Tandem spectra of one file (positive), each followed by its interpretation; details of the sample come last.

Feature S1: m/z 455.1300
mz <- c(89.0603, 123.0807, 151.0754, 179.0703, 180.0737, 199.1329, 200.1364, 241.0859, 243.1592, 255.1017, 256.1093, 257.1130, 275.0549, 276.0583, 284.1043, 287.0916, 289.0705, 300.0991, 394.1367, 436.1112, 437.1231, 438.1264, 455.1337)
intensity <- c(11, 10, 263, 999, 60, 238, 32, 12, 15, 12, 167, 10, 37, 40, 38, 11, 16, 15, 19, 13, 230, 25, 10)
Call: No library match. Tentative formulas, best first: C19H23N2O11+ (87% of fragment height). Top candidate: [M+H]+ of C19H22N2O11. If C19H23N2O11+: peaks explained: 199.1329 C11H19O3+, 179.0703 C10H11O3+, 151.0754 C9H11O2+. Retention 1919 s.

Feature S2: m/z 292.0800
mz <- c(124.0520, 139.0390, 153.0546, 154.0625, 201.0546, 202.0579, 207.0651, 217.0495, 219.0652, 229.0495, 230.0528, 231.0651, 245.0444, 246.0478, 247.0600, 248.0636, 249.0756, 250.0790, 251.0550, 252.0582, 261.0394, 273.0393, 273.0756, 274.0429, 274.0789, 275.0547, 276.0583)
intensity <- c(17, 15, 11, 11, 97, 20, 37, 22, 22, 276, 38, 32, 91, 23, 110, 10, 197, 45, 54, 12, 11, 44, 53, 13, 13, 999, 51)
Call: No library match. Tentative formulas, best first: C12H16F2NO3S+ (75% of fragment height); C15H15FNO2S+ (67% of fragment height). Neutral losses: NH3 to 275.0547, HNCO to 249.0756, CH3NO to 247.0600. Retention 1920 s.

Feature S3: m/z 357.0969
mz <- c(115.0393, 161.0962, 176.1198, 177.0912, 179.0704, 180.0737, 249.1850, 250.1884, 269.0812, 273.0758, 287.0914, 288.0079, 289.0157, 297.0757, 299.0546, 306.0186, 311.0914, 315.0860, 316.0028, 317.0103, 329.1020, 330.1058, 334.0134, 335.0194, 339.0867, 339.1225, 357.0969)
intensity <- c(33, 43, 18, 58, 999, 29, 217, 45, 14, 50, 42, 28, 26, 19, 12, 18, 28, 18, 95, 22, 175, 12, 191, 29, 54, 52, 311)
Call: Ion C19H17O7+, likely [M+H]+ of C19H16O7; structure open. Retention 1923 s.
Peaks:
  357.0969: C19H17O7+ precursor
  339.0867: C19H15O6+
  329.1020: C18H17O6+
  287.0914: C16H15O5+
  273.0758: C15H13O5+
  179.0704: C10H11O3+
  177.0912: C11H13O2+
  161.0962: C11H13O+

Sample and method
Organism or sample type: Aspergillus nidulans
Mass spectrometer: Q Exactive
Preparation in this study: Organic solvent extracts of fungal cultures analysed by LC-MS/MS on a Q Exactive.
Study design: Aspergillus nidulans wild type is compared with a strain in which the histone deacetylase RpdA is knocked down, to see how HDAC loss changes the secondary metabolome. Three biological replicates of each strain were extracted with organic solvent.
Strain: FGSC A4
Genotype: rpdA knockdown
Extract: organic solvent extract
Data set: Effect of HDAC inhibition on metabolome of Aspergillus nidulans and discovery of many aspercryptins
